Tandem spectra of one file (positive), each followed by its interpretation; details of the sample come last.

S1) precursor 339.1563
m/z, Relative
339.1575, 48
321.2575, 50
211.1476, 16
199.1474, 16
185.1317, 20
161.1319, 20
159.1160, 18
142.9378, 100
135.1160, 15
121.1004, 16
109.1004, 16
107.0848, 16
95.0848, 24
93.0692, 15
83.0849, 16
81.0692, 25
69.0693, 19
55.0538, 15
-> Fragments with one fitting formula: 159.1160 C12H15+, 135.1160 C10H15+, 121.1004 C9H13+, 109.1004 C8H13+, 107.0848 C8H11+, 95.0848 C7H11+, 93.0692 C7H9+, 83.0849 C6H11+, 81.0692 C6H9+, 69.0693 C5H9+, 55.0538 C4H7+. It comes off at 12.7 min.

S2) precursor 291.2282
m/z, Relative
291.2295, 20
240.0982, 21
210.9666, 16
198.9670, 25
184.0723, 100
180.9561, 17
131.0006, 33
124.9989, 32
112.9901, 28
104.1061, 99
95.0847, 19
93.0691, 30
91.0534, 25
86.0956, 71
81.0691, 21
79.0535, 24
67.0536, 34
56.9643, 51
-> Fragments with one fitting formula: 104.1061 C5H14NO+, 95.0847 C7H11+, 91.0534 C7H7+, 86.0956 C5H12N+, 81.0691 C6H9+, 79.0535 C6H7+, 67.0536 C5H7+. It comes off at 12.9 min.

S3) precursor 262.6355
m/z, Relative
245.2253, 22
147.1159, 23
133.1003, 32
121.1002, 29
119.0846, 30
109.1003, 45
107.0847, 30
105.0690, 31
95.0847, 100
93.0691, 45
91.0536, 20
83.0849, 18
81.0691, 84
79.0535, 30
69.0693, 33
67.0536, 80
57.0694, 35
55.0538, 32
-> Fragments with one fitting formula: 57.0694 C4H9+, 55.0538 C4H7+. It comes off at 12.9 min.

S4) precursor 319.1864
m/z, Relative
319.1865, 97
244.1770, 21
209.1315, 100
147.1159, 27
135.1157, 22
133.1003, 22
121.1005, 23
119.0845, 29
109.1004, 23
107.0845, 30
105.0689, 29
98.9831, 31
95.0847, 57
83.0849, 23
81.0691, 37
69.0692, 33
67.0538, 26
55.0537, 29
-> Best ion formula, uncertain: C19H27O4+. Estimated probability 0.69. It comes off at 12.8 min.
Structure candidates for C19H26O4 [M+H]+, most likely first: CCC(=CCOc1ccc2c(c1)OCO2)CCC1OC1(C)CC 0.05; CCCC1(C)OC1CCC(C)=CCOc1ccc2c(c1)OCO2 0.05; not listed 0.90
Annotated peaks: 55.0537: C4H7+; 67.0538: C5H7+; 69.0692: C5H9+; 81.0691: C6H9+; 83.0849: C6H11+; 95.0847: C7H11+; 105.0689: C8H9+; 107.0845: C8H11+; 109.1004: C8H13+; 119.0845: C9H11+; 121.1005: C9H13+; 133.1003: C10H13+; 135.1157: C10H15+; 147.1159: C11H15+; 209.1315: C16H17+; 319.1865: C19H27O4+ precursor

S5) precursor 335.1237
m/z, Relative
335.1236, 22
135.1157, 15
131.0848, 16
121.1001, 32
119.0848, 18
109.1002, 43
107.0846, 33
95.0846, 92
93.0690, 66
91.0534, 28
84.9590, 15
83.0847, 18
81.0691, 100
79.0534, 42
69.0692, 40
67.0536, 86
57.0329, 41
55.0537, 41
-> Ion C19H20NaO4+, likely [M+Na]+ of C19H20O4; structure open. This ion alone may not settle the call. Estimated probability 0.82. It comes off at 12.9 min.
Annotated peaks: 55.0537: C4H7+; 57.0329: C3H5O+; 67.0536: C5H7+; 69.0692: C5H9+; 79.0534: C6H7+; 81.0691: C6H9+; 83.0847: C6H11+; 91.0534: C7H7+; 93.0690: C7H9+; 95.0846: C7H11+; 107.0846: C8H11+; 109.1002: C8H13+; 119.0848: C9H11+; 121.1001: C9H13+; 131.0848: C10H11+; 135.1157: C10H15+; 335.1236: C19H20NaO4+ precursor

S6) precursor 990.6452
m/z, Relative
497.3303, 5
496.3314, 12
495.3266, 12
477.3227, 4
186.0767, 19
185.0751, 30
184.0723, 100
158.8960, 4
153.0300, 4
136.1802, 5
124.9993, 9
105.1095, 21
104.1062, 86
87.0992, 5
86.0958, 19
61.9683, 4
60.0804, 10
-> Fragments with one fitting formula: 104.1062 C5H14NO+, 86.0958 C5H12N+, 60.0804 C3H10N+. It comes off at 13.0 min.

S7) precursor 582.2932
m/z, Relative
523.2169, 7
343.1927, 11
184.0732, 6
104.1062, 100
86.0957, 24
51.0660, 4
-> Likely the lipid LPC 20:4 (C28H50NO7P, [M+K]+). Estimated probability 0.81. It comes off at 13.0 min.
Annotated peaks: 86.0957: C5H12N+; 104.1062: C5H14NO+; 523.2169: C25H41KO7P+

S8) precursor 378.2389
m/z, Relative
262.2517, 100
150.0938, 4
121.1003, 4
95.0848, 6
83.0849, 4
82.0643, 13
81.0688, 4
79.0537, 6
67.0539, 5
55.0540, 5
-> Ion formula C18H37NO5P+; adduct and structure open. It comes off at 12.8 min.

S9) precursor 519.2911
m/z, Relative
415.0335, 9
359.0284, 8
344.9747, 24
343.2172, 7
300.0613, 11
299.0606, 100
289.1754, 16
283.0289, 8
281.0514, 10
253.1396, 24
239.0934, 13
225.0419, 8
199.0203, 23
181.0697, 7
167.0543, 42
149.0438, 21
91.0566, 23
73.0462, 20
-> Fragments with one fitting formula: 149.0438 C5H9O5+. It comes off at 12.7 min.

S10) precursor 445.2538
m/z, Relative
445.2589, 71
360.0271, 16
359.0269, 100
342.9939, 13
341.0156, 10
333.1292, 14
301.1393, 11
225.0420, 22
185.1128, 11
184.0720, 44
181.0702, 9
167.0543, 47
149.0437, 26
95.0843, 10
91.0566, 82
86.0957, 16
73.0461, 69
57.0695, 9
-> Likely siloxane background ion. Estimated probability 0.95. It comes off at 12.8 min.

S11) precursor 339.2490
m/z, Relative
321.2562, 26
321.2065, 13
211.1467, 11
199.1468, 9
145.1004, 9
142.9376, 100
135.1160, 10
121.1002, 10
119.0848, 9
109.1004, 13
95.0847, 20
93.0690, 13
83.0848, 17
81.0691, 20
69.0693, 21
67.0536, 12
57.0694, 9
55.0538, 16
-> Fragments with one fitting formula: 135.1160 C10H15+, 121.1002 C9H13+, 119.0848 C9H11+, 109.1004 C8H13+, 95.0847 C7H11+, 93.0690 C7H9+, 83.0848 C6H11+, 81.0691 C6H9+, 69.0693 C5H9+, 67.0536 C5H7+, 57.0694 C4H9+, 55.0538 C4H7+. It comes off at 12.8 min.

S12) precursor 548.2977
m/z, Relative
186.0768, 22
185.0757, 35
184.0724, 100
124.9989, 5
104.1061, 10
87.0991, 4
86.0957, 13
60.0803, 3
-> Fragments with one fitting formula: 104.1061 C5H14NO+, 86.0957 C5H12N+. It comes off at 13.1 min.

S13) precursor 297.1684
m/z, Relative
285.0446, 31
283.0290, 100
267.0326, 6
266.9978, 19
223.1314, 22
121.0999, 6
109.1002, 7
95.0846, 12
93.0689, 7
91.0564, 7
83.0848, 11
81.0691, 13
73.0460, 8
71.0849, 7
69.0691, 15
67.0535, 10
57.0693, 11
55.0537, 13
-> Best ion formula, uncertain: C16H25O5+. This ion alone may not settle the call. It comes off at 12.8 min.

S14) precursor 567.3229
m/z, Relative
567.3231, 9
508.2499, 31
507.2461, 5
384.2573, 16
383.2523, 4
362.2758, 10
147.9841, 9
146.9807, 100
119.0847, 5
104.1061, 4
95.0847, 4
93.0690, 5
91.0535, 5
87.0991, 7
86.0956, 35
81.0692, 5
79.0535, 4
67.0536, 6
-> Fragments with one fitting formula: 93.0690 C7H9+, 86.0956 C5H12N+, 81.0692 C6H9+, 67.0536 C5H7+. It comes off at 13.0 min.

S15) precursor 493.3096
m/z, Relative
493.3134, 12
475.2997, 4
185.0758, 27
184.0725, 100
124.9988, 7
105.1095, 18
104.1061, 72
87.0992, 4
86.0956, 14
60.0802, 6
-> A weak lead: LPC 16:2, C24H46NO7P, [M+H]+. What was isolated is the M+1 isotope of that ion. Estimated probability 0.52. It comes off at 12.9 min.

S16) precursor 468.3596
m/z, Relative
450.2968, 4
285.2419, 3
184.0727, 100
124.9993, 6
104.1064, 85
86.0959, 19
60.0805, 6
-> Fragments with one fitting formula: 104.1064 C5H14NO+, 86.0959 C5H12N+, 60.0805 C3H10N+. It comes off at 12.9 min.

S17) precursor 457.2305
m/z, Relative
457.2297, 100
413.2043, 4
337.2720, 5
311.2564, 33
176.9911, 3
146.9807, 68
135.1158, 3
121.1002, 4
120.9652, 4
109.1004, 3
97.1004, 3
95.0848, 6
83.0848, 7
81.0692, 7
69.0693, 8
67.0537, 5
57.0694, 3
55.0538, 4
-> Fragments with one fitting formula: 121.1002 C9H13+, 95.0848 C7H11+, 83.0848 C6H11+, 81.0692 C6H9+, 69.0693 C5H9+, 67.0537 C5H7+, 55.0538 C4H7+. Candidate ion formulas, none certain: C21H39NaO7P+ (score 0.23, explains 91%). It comes off at 13.0 min.

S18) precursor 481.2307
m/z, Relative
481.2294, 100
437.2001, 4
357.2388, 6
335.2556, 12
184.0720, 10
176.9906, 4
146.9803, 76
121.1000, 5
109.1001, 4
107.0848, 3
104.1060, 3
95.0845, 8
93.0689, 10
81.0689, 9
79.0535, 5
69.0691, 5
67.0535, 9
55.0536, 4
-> Best ion formula, uncertain: C23H39NaO7P+. Estimated probability 0.56. It comes off at 12.9 min.
Structure candidates for C23H39O7P [M+Na]+, most likely first: CCC=CCC=CCC=CCCCCCCCC(=O)OCC(O)COP1(=O)OCCO1 (in silico) 0.10; not listed 0.90
Annotated peaks: 55.0536: C4H7+; 67.0535: C5H7+; 69.0691: C5H9+; 79.0535: C6H7+; 81.0689: C6H9+; 93.0689: C7H9+; 95.0845: C7H11+; 107.0848: C8H11+; 109.1001: C8H13+; 121.1000: C9H13+; 146.9803: C2H5NaO4P+; 176.9906: C3H7NaO5P+; 184.0720: C9H12O4+•; 335.2556: C21H35O3+; 481.2294: C23H39NaO7P+ precursor

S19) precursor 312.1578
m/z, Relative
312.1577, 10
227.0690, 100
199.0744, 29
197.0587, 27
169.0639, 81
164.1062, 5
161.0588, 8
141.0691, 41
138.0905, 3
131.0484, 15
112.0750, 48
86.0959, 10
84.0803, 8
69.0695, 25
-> Likely Piperettine, O=C(C=CC=CC=Cc1ccc2c(c1)OCO2)N1CCCCC1 (C19H21NO3, [M+H]+). Class: Benzodioxoles. Estimated probability 0.72. It comes off at 12.7 min.
Structure candidates for C19H21NO3 [M+H]+, most likely first: Piperettine, O=C(C=CC=CC=Cc1ccc2c(c1)OCO2)N1CCCCC1 0.72; not listed 0.28
Annotated peaks: 69.0695: C5H9+; 84.0803: C5H10N+ tetrahydropyridinium (piperidine type); 86.0959: C5H12N+; 112.0750: C6H10NO+; 131.0484: C9H7O+; 141.0691: C11H9+; 161.0588: C10H9O2+; 164.1062: C10H14NO+; 169.0639: C12H9O+; 197.0587: C13H9O2+; 199.0744: C13H11O2+; 227.0690: C14H11O3+; 312.1577: C19H22NO3+ precursor

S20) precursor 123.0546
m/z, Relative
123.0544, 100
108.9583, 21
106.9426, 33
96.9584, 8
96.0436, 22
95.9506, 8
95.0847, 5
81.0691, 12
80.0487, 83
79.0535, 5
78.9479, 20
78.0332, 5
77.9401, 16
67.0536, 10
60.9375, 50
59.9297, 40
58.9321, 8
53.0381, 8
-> Nicotinamide, NC(=O)c1cccnc1; C6H6N2O, [M+H]+. No standard was run. It comes off at 12.9 min.

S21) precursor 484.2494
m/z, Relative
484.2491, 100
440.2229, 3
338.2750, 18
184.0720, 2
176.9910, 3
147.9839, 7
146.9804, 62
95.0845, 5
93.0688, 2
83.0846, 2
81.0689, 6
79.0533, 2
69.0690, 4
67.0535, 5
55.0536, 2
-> Fragments with one fitting formula: 95.0845 C7H11+, 81.0689 C6H9+, 69.0690 C5H9+, 67.0535 C5H7+. It comes off at 13.1 min.

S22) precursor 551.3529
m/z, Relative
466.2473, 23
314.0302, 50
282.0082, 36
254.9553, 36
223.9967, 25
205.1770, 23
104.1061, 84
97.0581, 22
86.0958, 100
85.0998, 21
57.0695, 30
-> Fragments with one fitting formula: 104.1061 C5H14NO+, 86.0958 C5H12N+, 57.0695 C4H9+. It comes off at 13.2 min.

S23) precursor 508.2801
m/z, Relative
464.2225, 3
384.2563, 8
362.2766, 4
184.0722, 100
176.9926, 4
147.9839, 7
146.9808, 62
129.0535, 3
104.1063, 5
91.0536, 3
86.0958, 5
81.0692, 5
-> Best ion formula, uncertain: C27H43NO6P+. This ion alone may not settle the call. Estimated probability 0.85. It comes off at 13.0 min.
Annotated peaks: 81.0692: C6H9+; 86.0958: C5H12N+; 104.1063: C5H14NO+; 184.0722: C5H15NO4P+

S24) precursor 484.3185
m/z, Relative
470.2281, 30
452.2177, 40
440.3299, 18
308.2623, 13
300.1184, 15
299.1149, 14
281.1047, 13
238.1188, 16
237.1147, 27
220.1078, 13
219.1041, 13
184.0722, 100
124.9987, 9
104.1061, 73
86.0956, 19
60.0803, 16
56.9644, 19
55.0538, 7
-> Fragments with one fitting formula: 104.1061 C5H14NO+, 86.0956 C5H12N+, 60.0803 C3H10N+, 55.0538 C4H7+. It comes off at 12.7 min.

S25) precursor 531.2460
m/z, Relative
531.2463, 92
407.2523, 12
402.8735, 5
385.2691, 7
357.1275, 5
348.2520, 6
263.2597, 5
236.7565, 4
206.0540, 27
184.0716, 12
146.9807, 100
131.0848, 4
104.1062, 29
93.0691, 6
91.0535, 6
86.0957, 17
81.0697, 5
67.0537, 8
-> Fragments with one fitting formula: 104.1062 C5H14NO+, 93.0691 C7H9+, 91.0535 C7H7+, 86.0957 C5H12N+, 81.0697 C6H9+, 67.0537 C5H7+. It comes off at 13.0 min.

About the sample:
Source: Homo sapiens
Acquired on: Orbitrap Fusion Lumos
Run details: material: plasma (NIST SRM 1950); extract: cold ethanol protein precipitation; method: C18 HSS T3, positive mode
Project: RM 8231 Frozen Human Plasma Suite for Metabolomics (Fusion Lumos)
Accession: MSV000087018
